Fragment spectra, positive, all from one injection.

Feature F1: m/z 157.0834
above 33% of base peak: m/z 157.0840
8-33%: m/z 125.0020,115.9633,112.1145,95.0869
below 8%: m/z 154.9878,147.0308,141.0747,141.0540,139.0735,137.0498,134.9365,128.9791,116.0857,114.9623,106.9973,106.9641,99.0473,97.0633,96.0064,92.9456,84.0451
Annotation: Precursor loses H2O to 139.0735, C2H4O2 to 97.0633. It comes off at 38 s.

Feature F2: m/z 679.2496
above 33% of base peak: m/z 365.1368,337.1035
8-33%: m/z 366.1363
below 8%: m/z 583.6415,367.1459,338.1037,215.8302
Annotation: Ranked ion formulas (unconfirmed): C36H43N2O7S2+ (score 0.17, explains 65%); C35H39N2O12+ (score 0.12, explains 59%); C27H43N4O14S+ (score 0.11, explains 65%). It comes off at 39 s.

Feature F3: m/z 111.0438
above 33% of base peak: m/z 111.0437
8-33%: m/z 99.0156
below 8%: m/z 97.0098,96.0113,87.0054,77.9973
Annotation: Ion formula probably C6H7O2+. A better scan would help confirm this. It comes off at 41 s.

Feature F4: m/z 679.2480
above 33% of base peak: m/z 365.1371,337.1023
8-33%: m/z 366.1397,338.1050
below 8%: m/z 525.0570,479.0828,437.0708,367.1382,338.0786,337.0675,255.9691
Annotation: Ranked ion formulas (unconfirmed): C27H43N4O14S+ (score 0.15, explains 78%). It comes off at 46 s.

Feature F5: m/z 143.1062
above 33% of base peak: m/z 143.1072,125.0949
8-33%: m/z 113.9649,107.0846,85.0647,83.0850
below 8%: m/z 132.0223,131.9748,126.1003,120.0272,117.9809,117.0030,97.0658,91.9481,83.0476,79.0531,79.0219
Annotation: Likely formula C8H14O2 ([M+H]+, ion C8H15O2+). A better scan would help confirm this. It comes off at 56 s.
Peaks: 143.1072 precursor; 125.0949 C8H13O+ loss of H2O; 107.0846 C8H11+ loss of 2 H2O; 85.0647 C5H9O+ loss of C3H6O; 83.0850 C6H11+ loss of C2H4O2; 79.0531 C6H7+ loss of C2H8O2

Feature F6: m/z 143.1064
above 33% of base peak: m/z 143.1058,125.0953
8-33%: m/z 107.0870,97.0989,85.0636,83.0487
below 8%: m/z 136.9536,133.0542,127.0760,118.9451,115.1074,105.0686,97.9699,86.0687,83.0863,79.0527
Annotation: Likely formula C8H14O2 ([M+H]+, ion C8H15O2+). A better scan would help confirm this. It comes off at 57 s.
Peaks: 143.1058 precursor; 125.0953 C8H13O+ loss of H2O; 83.0487 C5H7O+ loss of C3H8O
Possible structures for C8H14O2 [M+H]+ (probability): 9% gamma-Octanolactone, CCCCC1CCC(=O)O1; 4% 3,6-Octanedione, CCC(=O)CCC(=O)CC; 3% 6-methylheptane-2,5-dione, CC(=O)CCC(=O)C(C)C; 3% 3-methylheptane-2,6-dione, CC(=O)CCC(C)C(C)=O; 3% 2,5-Octanedione, CCCC(=O)CCC(C)=O; 78% other

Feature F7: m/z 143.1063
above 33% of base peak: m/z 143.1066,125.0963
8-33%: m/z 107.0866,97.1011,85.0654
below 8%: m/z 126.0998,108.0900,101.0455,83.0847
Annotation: Likely formula C8H14O2 ([M+H]+, ion C8H15O2+). A better scan would help confirm this. It comes off at 58 s.
Peaks: 143.1066 precursor; 125.0963 C8H13O+ loss of H2O; 97.1011 C7H13+ loss of CH2O2; 85.0654 C5H9O+ loss of C3H6O; 83.0847 C6H11+ loss of C2H4O2

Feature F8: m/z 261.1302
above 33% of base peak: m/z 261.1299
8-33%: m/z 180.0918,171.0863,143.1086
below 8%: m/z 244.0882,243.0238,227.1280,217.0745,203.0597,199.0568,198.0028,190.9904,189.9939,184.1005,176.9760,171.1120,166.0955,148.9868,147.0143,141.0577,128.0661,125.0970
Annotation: Ion formula probably C10H22NaO6+. This ion alone may not settle the call. It comes off at 58 s.

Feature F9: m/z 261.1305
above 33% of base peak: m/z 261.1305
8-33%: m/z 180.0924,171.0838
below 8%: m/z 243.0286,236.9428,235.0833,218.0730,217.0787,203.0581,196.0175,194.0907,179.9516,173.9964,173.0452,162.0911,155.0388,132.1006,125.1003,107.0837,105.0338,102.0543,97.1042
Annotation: Ion formula probably C10H22NaO6+. This ion alone may not settle the call. It comes off at 59 s.

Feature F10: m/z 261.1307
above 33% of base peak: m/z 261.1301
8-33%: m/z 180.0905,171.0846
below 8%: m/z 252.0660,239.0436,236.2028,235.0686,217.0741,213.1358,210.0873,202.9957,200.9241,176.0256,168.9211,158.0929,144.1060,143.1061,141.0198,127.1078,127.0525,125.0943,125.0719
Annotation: Ion formula probably C10H22NaO6+. This ion alone may not settle the call. It comes off at 60 s.

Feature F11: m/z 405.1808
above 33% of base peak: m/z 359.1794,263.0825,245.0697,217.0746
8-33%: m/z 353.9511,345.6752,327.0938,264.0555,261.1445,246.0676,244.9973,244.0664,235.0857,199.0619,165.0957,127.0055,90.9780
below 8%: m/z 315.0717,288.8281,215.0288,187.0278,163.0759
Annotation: Ion formula probably C24H25N2O4+. A better scan would help confirm this. It comes off at 60 s.

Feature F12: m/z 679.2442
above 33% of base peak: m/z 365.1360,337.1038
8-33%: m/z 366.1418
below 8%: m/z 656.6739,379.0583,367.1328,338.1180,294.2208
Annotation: Likely formula C35H34N8O5S ([M+H]+, ion C35H35N8O5S+). A better scan would help confirm this. It comes off at 77 s.
Possible structures for C35H34N8O5S [M+H]+ (probability): 20% [C-]#[N+]C(=Cc1cc2c(s1)-c1ccc(N(C)CCOC(=O)NCc3ccc(COc4nc(N)nc5nc[nH]c45)cc3)cc1C2(C)C)C(=O)OC; 9% COC(=O)C(C#N)=Cc1cc2c(s1)-c1ccc(N(C)CCOC(=O)NCc3ccc(COc4nc(N)nc5nc[nH]c45)cc3)cc1C2(C)C; 71% other

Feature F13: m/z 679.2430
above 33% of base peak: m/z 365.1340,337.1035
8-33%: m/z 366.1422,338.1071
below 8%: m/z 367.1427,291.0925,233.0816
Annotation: Ion formula probably C35H35N8O5S+. A better scan would help confirm this. It comes off at 81 s.
Possible structures for C35H34N8O5S [M+H]+ (probability): 19% [C-]#[N+]C(=Cc1cc2c(s1)-c1ccc(N(C)CCOC(=O)NCc3ccc(COc4nc(N)nc5nc[nH]c45)cc3)cc1C2(C)C)C(=O)OC; 11% COC(=O)C(C#N)=Cc1cc2c(s1)-c1ccc(N(C)CCOC(=O)NCc3ccc(COc4nc(N)nc5nc[nH]c45)cc3)cc1C2(C)C; 70% other

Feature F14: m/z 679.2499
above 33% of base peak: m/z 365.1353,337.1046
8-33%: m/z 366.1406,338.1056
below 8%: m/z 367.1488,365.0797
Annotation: Ranked ion formulas (unconfirmed): C36H43N2O7S2+ (score 0.10, explains 87%). It comes off at 82 s.

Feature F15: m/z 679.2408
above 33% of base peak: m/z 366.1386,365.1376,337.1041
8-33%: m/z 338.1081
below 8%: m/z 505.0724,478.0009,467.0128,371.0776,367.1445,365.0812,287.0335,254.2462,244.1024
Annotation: Likely formula C35H34N8O5S ([M+H]+, ion C35H35N8O5S+). A better scan would help confirm this. It comes off at 83 s.
Possible structures for C35H34N8O5S [M+H]+ (probability): 22% [C-]#[N+]C(=Cc1cc2c(s1)-c1ccc(N(C)CCOC(=O)NCc3ccc(COc4nc(N)nc5nc[nH]c45)cc3)cc1C2(C)C)C(=O)OC; 8% COC(=O)C(C#N)=Cc1cc2c(s1)-c1ccc(N(C)CCOC(=O)NCc3ccc(COc4nc(N)nc5nc[nH]c45)cc3)cc1C2(C)C; 70% other

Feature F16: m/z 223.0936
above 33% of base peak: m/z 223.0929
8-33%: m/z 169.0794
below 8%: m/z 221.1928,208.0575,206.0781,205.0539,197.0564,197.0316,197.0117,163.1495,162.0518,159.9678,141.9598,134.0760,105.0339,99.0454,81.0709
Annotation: Ion formula probably C10H16NaO4+. A better scan would help confirm this. It comes off at 86 s.

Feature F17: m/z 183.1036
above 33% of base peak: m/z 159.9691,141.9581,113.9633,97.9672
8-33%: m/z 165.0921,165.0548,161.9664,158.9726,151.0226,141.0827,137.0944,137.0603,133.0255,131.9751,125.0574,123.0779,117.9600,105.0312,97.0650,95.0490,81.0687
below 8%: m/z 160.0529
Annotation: Likely inorganic or metal-containing ion. A better scan would help confirm this. It comes off at 88 s.

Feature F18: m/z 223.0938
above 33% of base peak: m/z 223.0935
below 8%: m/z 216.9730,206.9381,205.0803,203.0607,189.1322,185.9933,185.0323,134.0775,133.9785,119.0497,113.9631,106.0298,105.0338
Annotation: Ion formula probably C10H16NaO4+. A better scan would help confirm this. It comes off at 89 s.

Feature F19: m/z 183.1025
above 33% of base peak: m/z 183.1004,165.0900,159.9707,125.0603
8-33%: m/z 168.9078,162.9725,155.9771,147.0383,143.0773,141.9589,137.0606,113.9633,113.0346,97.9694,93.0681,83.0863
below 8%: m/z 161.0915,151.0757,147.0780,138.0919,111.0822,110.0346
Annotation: Precursor loses CH4O to 151.0757, C2H6O to 137.0606. Low-mass fragments fit 151.0757 C9H11O2+. It comes off at 89 s.

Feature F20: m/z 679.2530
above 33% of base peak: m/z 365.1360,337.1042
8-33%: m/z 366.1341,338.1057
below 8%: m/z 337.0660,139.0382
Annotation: Ranked ion formulas (unconfirmed): C26H44N2NaO17+ (score 0.10, explains 78%). It comes off at 94 s.

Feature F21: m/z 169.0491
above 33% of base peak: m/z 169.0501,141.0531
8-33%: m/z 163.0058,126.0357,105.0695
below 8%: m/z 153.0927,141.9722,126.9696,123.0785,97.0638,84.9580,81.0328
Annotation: Composition C8H9O4+; not identified further. A better scan would help confirm this. It comes off at 95 s.

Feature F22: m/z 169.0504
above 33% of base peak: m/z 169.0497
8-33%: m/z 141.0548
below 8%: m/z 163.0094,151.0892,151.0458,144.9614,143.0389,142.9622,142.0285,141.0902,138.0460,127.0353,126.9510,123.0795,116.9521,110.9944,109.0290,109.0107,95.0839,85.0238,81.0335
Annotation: Precursor loses CO to 141.0548, C2H4O2 to 109.0290. Low-mass fragments fit 141.0548 C7H9O3+, 109.0290 C6H5O2+, 81.0335 C5H5O+. It comes off at 95 s.

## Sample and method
Species: Homo sapiens
Acquired on: maXis
Material: feces
Project: Danone fermentation study
MassIVE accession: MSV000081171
